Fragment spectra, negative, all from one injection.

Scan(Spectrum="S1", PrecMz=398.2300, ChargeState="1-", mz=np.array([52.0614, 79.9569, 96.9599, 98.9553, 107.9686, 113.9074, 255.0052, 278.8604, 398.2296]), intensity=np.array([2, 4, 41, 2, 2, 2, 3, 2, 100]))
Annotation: Ion formula C18H37O7S-; adduct and structure open. What was isolated is the M+1 isotope of that ion. Elutes at 10.9 min. Collision energy 35.

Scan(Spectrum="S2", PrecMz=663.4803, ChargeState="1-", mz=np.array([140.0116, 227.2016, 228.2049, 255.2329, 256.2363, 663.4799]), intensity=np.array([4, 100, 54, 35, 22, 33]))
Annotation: [M-H]- of PE 30:0, C35H70NO8P. What was isolated is the M+1 isotope of that ion. Elutes at 10.9 min. Collision energy 35.

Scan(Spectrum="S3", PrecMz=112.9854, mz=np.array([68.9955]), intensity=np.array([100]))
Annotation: [M-H]- of C2HF3O2, probably Trifluoroacetic acid, O=C(O)C(F)(F)F. Elutes at 11.0 min. Collision energy 35.
Fragment ions: 68.9955 CF3-
Candidates for C2HF3O2 [M-H]-, with the chance of each: Trifluoroacetic acid, O=C(O)C(F)(F)F (81%); not listed (19%)

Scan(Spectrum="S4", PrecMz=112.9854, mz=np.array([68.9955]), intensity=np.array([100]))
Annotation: [M-H]- of C2HF3O2, probably Trifluoroacetic acid, O=C(O)C(F)(F)F. Likely class: Carboxylic acids and derivatives. A better scan would help confirm this. Elutes at 11.1 min. Collision energy 35.
Fragment ions: 68.9955 CF3-
Candidates for C2HF3O2 [M-H]-, with the chance of each: Trifluoroacetic acid, O=C(O)C(F)(F)F (77%); not listed (23%)

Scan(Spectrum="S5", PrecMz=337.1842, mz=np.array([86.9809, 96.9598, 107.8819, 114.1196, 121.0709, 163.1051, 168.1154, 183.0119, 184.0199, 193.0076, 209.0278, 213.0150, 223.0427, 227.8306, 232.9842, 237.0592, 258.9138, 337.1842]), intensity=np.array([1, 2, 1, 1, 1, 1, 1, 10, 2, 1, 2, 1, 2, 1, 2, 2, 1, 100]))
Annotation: Tentative composition C19H29O3S-. Elutes at 11.1 min. Collision energy 35.
Fragment ions: 183.0119 C8H7O3S-; 184.0199 C8H8O3S-•; 209.0278 C10H9O3S-; 223.0427 C11H11O3S-; 237.0592 C12H13O3S-; 337.1842 C19H29O3S- (precursor)
Candidates for C19H30O3S [M-H]-, with the chance of each: CCCCCCCCC1CCC(C)c2cc(S(=O)(=O)O)ccc21 (39%); not listed (61%)

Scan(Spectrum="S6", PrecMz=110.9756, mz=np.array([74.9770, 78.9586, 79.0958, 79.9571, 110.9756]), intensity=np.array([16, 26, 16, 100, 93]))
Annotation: Likely inorganic or metal-containing ion. Elutes at 10.9 min. Collision energy 35.

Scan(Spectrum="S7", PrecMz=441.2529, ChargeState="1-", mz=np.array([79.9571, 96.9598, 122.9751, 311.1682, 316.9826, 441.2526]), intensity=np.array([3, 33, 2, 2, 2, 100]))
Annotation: [M-H]- of C20H42O8S; a weak lead is CCCCCCCCCCCCOCCOCCOCCOCCOS(=O)(=O)O or something close to it. Elutes at 10.9 min. Collision energy 35.
Fragment ions: 96.9598 HO4S-; 122.9751 C2H3O4S-; 311.1682 C17H27O3S-; 441.2526 C20H41O8S- (precursor)
Candidates for C20H42O8S [M-H]-, with the chance of each: CCCCCCCCCCCCOCCOCCOCCOCCOS(=O)(=O)O (57%); not listed (43%)

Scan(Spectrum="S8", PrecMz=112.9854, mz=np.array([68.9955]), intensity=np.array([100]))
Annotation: [M-H]- of C2HF3O2, probably Trifluoroacetic acid, O=C(O)C(F)(F)F. Elutes at 10.9 min. Collision energy 35.
Fragment ions: 68.9955 CF3-
Candidates for C2HF3O2 [M-H]-, with the chance of each: Trifluoroacetic acid, O=C(O)C(F)(F)F (81%); not listed (19%)

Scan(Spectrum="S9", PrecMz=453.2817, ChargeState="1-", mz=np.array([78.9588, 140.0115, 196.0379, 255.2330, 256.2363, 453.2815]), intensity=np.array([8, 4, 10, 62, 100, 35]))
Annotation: Ion formula C21H43NO7P-; adduct and structure open. What was isolated is the M+1 isotope of that ion. Elutes at 11.1 min. Collision energy 35.

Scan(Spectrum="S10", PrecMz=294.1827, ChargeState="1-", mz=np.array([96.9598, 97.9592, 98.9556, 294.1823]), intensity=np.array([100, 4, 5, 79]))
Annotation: Likely formula C14H30O4S ([M-H]-, ion C14H29O4S-). Likely class: Organic sulfuric acids and derivatives. What was isolated is the M+1 isotope of that ion. Elutes at 11.0 min. Collision energy 35.

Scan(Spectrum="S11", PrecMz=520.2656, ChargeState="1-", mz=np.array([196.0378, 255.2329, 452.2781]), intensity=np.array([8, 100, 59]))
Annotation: Tentatively the lipid LPE 16:0 (C21H44NO7P, [M-H+HCOONa]-). Another ion of the same compound would help confirm this. Elutes at 11.1 min. Collision energy 35.
Fragment ions: 255.2329 C16H31O2-; 452.2781 C21H43NO7P-

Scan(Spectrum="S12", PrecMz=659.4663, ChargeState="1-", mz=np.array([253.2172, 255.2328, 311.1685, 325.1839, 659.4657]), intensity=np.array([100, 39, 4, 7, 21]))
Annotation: Likely formula C36H69O8P ([M-H]-, ion C36H68O8P-). Elutes at 11.0 min. Collision energy 35.
Fragment ions: 253.2172 C16H29O2-; 255.2328 C16H31O2-; 659.4657 C36H68O8P- (precursor)
Candidates for C36H69O8P [M-H]-, with the chance of each: CCCCC=CCCCCCCCCCC(=O)OC(COC(=O)CCCCCCCCCCCCCCC)COP(=O)(O)OC (29%); not listed (71%)

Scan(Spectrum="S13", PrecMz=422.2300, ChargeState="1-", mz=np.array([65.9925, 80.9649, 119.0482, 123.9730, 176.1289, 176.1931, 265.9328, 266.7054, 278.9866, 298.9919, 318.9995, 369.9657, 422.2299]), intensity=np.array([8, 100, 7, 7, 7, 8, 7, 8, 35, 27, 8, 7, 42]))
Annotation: Likely formula C20H38O7S ([M-H]-, ion C20H37O7S-). Likely class: Fatty Acyls. What was isolated is the M+1 isotope of that ion. Elutes at 10.9 min. Collision energy 35.

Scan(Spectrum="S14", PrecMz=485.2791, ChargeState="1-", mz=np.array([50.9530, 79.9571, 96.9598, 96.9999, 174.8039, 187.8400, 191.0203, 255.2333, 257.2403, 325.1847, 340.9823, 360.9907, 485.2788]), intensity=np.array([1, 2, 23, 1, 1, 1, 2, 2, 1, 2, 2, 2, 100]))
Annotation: Likely formula C22H46O9S ([M-H]-, ion C22H45O9S-). A better scan would help confirm this. Elutes at 11.0 min. Collision energy 35.
Fragment ions: 96.9598 HO4S-; 191.0203 C6H7O7-; 255.2333 C16H31O2-; 485.2788 C22H45O9S- (precursor)
Candidates for C22H46O9S [M-H]-, with the chance of each: C12-alkyl-5-ethoxy-sulfate, CCCCCCCCCCCCOCCOCCOCCOCCOCCOS(=O)(=O)O (46%); not listed (54%)

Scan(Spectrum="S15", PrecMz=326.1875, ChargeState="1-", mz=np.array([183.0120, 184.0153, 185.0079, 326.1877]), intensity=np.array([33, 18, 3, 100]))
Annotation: [M-H]- of C18H30O3S; a weak lead is 4-dodecan-6-ylbenzenesulfonic acid, CCCCCCC(CCCCC)c1ccc(S(=O)(=O)O)cc1 or something close to it. What was isolated is the M+1 isotope of that ion. Elutes at 11.0 min. Collision energy 35.

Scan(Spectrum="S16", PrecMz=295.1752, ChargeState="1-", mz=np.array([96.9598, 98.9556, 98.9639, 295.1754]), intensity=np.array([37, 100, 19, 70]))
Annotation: Likely inorganic or metal-containing ion. Elutes at 11.0 min. Collision energy 35.

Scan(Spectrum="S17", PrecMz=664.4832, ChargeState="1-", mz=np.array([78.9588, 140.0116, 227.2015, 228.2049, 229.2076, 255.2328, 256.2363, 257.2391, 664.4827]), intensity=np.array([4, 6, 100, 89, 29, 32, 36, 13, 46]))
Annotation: Tentative composition C35H69NO8P-. What was isolated is the M+2 isotope of that ion. Elutes at 10.9 min. Collision energy 35.

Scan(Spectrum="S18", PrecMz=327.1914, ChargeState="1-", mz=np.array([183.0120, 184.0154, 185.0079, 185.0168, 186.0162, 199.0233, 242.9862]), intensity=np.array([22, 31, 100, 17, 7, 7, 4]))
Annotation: Tentative composition C18H29O3S-. What was isolated is the M+2 isotope of that ion. The spectrum may be mixed. Elutes at 11.0 min. Collision energy 35.

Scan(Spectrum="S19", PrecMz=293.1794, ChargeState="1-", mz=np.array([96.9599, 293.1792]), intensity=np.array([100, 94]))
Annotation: Likely formula C14H30O4S ([M-H]-, ion C14H29O4S-). Elutes at 11.0 min. Collision energy 35.
Fragment ions: 96.9599 HO4S-; 293.1792 C14H29O4S- (precursor)
Candidates for C14H30O4S [M-H]-, with the chance of each: Myristyl sulfate, CCCCCCCCCCCCCCOS(=O)(=O)O (30%); sodium-tetradecyl-sulfate, CCCCC(CC)CCC(CC(C)C)OS(=O)(=O)O (14%); not listed (56%)

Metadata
Organism or sample type: Vibrio cholerae
MS platform: Thermo Fusion Orbitrap
Material: bacterial cells
Strain: N16961 background
Method: rp neg
Genotype: wild type
Sample metadata: sample source: Bacterial origin
Study: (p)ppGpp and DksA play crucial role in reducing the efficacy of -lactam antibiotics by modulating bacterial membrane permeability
